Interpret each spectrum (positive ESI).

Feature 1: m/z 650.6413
95.085 / 100 C7H11+
91.054 / 77 C7H7+
131.085 / 64 C10H11+
93.070 / 62 C7H9+
109.101 / 59 C8H13+
119.085 / 54 C9H11+
105.070 / 49 C8H9+
117.070 / 47 C9H9+
145.101 / 40 C11H13+
107.085 / 38 C8H11+
121.101 / 33 C9H13+
133.101 / 31 C10H13+
97.101 / 30 C7H13+
123.117 / 25 C9H15+
129.070 / 20 C10H9+
143.085 / 19 C11H11+
159.116 / 18 C12H15+
135.116 / 16 C10H15+
201.163 / 15 C15H21+
173.132 / 15 C13H17+
147.116 / 12 C11H15+
111.117 / 12 C8H15+
171.117 / 10 C13H15+
341.303 / 10 C21H41O3+
161.132 / 10 C12H17+
157.100 / 9 C12H13+
169.100 / 9
137.132 / 8 C10H17+
Tentative composition C42H84NO3+. This ion alone may not settle the call. Estimated probability 0.64. tR 65.6 min.

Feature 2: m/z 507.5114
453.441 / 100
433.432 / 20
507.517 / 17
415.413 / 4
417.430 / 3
Tentative composition C34H67O2+. This scan alone may not settle the call. Some main peaks are unassigned, so the spectrum may be mixed. tR 65.8 min.

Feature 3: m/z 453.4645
453.466 / 100 precursor
103.075 / 85 C5H11O2+
97.101 / 64 C7H13+
135.117 / 57 C10H15+
95.085 / 52 C7H11+
139.111 / 47 C9H15O+
121.101 / 46 C9H13+
149.132 / 43 C11H17+
125.096 / 41 C8H13O+
109.101 / 37 C8H13+
153.127 / 37 C10H17O+
117.091 / 34 C6H13O2+
163.148 / 33 C12H19+
111.080 / 28 C7H11O+
167.143 / 28 C11H19O+
107.085 / 27 C8H11+
111.117 / 26 C8H15+
215.200 / 24 C13H27O2+
97.065 / 23 C6H9O+
177.163 / 23 C13H21+
201.185 / 22 C12H25O2+
101.060 / 22 C5H9O2+
123.117 / 22 C9H15+
229.216 / 22 C14H29O2+
243.232 / 21 C15H31O2+
257.247 / 21 C16H33O2+
271.263 / 20 C17H35O2+
173.153 / 19 C10H21O2+
[M+H]+ of C30H60O2; a weak lead is methyl nonacosanoate, CCCCCCCCCCCCCCCCCCCCCCCCCCCCC(=O)OC or something close to it. Likely class: Fatty Acyls. Estimated probability 0.51. tR 65.8 min.
Chance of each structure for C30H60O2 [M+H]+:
methyl nonacosanoate, CCCCCCCCCCCCCCCCCCCCCCCCCCCCC(=O)OC (37%)
ethyl octacosanoate, CCCCCCCCCCCCCCCCCCCCCCCCCCCC(=O)OCC (6%)
Octyl docosanoate, CCCCCCCCCCCCCCCCCCCCCC(=O)OCCCCCCCC (4%)
something else (53%)

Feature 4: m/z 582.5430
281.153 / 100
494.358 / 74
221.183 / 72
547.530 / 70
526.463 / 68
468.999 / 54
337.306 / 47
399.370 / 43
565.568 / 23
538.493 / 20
Tentative composition C36H72NO4+. tR 66.0 min.

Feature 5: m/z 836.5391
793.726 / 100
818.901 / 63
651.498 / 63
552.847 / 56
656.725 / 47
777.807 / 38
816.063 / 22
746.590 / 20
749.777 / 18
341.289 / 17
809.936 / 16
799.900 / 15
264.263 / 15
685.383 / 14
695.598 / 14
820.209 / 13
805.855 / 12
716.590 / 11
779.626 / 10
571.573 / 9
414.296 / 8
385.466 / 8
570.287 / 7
Composition C46H79NO10P+; not identified further. This scan alone may not settle the call. tR 66.1 min.

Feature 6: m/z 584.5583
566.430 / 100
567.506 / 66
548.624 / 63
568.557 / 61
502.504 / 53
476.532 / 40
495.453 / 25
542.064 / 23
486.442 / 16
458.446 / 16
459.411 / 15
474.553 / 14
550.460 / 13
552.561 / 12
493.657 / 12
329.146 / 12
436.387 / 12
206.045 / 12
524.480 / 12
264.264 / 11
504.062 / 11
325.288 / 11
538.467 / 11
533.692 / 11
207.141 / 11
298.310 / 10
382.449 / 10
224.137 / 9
Tentative composition C36H74NO4+. This scan alone may not settle the call. tR 66.5 min.

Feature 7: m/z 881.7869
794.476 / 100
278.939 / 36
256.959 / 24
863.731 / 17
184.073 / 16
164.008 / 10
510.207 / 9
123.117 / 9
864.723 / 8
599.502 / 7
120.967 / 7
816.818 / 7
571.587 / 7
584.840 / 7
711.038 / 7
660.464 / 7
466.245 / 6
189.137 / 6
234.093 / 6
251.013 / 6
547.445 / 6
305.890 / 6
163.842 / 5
Tentative composition C53H105N2O7+. This ion alone may not settle the call. Some main peaks are unassigned, so the spectrum may be mixed. tR 66.6 min.

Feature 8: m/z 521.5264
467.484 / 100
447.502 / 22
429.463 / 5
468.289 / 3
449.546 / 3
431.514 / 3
Likely inorganic or metal-containing ion. This scan alone may not settle the call. Estimated probability 0.78. tR 66.7 min.

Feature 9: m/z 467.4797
103.075 / 100 C5H11O2+
97.101 / 73 C7H13+
95.085 / 63 C7H11+
135.117 / 63 C10H15+
149.132 / 51 C11H17+
121.101 / 51 C9H13+
139.111 / 51 C9H15O+
117.091 / 45 C6H13O2+
125.096 / 45 C8H13O+
153.127 / 40 C10H17O+
109.101 / 40 C8H13+
107.085 / 34 C8H11+
163.148 / 32 C12H19+
111.080 / 31 C7H11O+
97.065 / 30 C6H9O+
93.070 / 28 C7H9+
111.117 / 27 C8H15+
467.481 / 26 precursor
123.117 / 25 C9H15+
167.143 / 24 C11H19O+
101.060 / 23 C5H9O2+
177.163 / 22 C13H21+
201.184 / 22 C12H25O2+
215.200 / 21 C13H27O2+
243.231 / 18 C15H31O2+
131.106 / 18 C7H15O2+
187.169 / 17 C11H23O2+
229.215 / 17 C14H29O2+
C31H63O2+; most likely C31H62O2 as [M+H]+. No structure assigned. Estimated probability 0.76. tR 66.7 min.
Chance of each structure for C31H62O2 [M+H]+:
Methyl triacontanoate, CCCCCCCCCCCCCCCCCCCCCCCCCCCCCC(=O)OC (12%)
something else (88%)

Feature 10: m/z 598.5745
297.278 / 100 C19H37O2+
325.310 / 86 C21H41O2+
109.101 / 61 C8H13+
95.085 / 57 C7H11+
97.101 / 43 C7H13+
123.117 / 36 C9H15+
135.116 / 31
149.132 / 30 C11H17+
279.189 / 25
105.069 / 25 C8H9+
121.102 / 22 C9H13+
212.812 / 22
247.741 / 21
255.236 / 20
292.747 / 19
341.684 / 18
C37H76NO4+; most likely C37H72O4 as [M+NH4]+. No structure assigned. Estimated probability 0.71. tR 67.1 min.

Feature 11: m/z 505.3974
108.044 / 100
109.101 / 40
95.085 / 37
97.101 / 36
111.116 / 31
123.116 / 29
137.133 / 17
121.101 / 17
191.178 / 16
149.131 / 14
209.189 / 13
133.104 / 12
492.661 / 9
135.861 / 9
Candidate ion formulas, none certain: C30H53N2O4+ 0.87. The first would be C30H52N2O4 as [M+H]+. Under C30H53N2O4+: fragment formulas: 209.189 C14H25O+, 191.178 C14H23+, 149.131 C11H17+, 137.133 C10H17+, 123.116 C9H15+, 121.101 C9H13+, 111.116 C8H15+, 109.101 C8H13+, 108.044 C6H6NO+, 97.101 C7H13+, 95.085 C7H11+. tR 67.3 min.

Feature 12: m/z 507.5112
507.513 / 100 precursor
453.466 / 64 C30H61O2+
95.085 / 47 C7H11+
97.101 / 37 C7H13+
109.101 / 37 C8H13+
123.117 / 23 C9H15+
111.117 / 20 C8H15+
149.132 / 13 C11H17+
137.132 / 12 C10H17+
243.016 / 11
135.117 / 11 C10H15+
125.096 / 10 C8H13O+
121.101 / 10 C9H13+
271.048 / 10
139.111 / 10 C9H15O+
163.148 / 9 C12H19+
103.075 / 7 C5H11O2+
167.143 / 7 C11H19O+
107.086 / 6 C8H11+
153.127 / 6 C10H17O+
125.132 / 6 C9H17+
181.158 / 5 C12H21O+
97.065 / 5 C6H9O+
177.164 / 5 C13H21+
115.076 / 5 C6H11O2+
111.080 / 5 C7H11O+
151.148 / 5 C11H19+
191.179 / 5 C14H23+
Tentative composition C34H67O2+. Estimated probability 0.52. tR 67.3 min.

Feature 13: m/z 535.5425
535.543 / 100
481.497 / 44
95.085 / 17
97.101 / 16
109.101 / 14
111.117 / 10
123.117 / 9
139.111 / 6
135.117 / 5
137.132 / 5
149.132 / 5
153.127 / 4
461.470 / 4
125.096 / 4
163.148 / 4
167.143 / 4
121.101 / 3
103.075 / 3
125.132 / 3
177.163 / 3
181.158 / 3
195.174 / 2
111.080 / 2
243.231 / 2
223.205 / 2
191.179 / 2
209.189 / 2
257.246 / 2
Likely inorganic or metal-containing ion. This scan alone may not settle the call. Estimated probability 0.78. tR 67.5 min.

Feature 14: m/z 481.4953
481.497 / 100 precursor
103.075 / 94 C5H11O2+
97.101 / 73 C7H13+
135.117 / 60 C10H15+
149.132 / 56 C11H17+
139.111 / 55 C9H15O+
95.085 / 50 C7H11+
121.101 / 47 C9H13+
125.096 / 44 C8H13O+
117.091 / 43 C6H13O2+
153.127 / 39 C10H17O+
109.101 / 39 C8H13+
163.148 / 38 C12H19+
167.143 / 32 C11H19O+
111.117 / 32 C8H15+
107.085 / 32 C8H11+
177.163 / 30 C13H21+
111.080 / 27 C7H11O+
229.216 / 26 C14H29O2+
215.200 / 25 C13H27O2+
101.060 / 25 C5H9O2+
97.065 / 24 C6H9O+
243.231 / 23 C15H31O2+
123.117 / 22 C9H15+
181.158 / 22 C12H21O+
201.184 / 22 C12H25O2+
173.153 / 22 C10H21O2+
285.278 / 21 C18H37O2+
[M+H]+ of C32H64O2; a weak lead is Methyl hentriacontanoate, CCCCCCCCCCCCCCCCCCCCCCCCCCCCCCC(=O)OC or something close to it. Estimated probability 0.51. tR 67.5 min.
Chance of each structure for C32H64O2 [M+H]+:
Methyl hentriacontanoate, CCCCCCCCCCCCCCCCCCCCCCCCCCCCCCC(=O)OC (21%)
ethyl triacontanoate, CCCCCCCCCCCCCCCCCCCCCCCCCCCCCC(=O)OCC (5%)
hexyl hexacosanoate, CCCCCCCCCCCCCCCCCCCCCCCCCC(=O)OCCCCCC (4%)
something else (70%)

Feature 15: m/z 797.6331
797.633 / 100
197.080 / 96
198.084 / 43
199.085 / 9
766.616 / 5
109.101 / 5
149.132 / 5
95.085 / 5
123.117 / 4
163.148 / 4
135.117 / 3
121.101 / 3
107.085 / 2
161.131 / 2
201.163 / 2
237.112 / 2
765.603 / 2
By mass alone: 149.132 C11H17+, 109.101 C8H13+. tR 67.6 min.

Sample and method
Organism: Mus musculus
Acquired on: LTQ Orbitrap Velos
Treatment: wild-type West Nile virus
Strain: C57BL/6J
Material: brain cortex
Method: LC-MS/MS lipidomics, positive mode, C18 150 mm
Extract: MPLEx chloroform/methanol, lipid phase
Time: 4 days
Title: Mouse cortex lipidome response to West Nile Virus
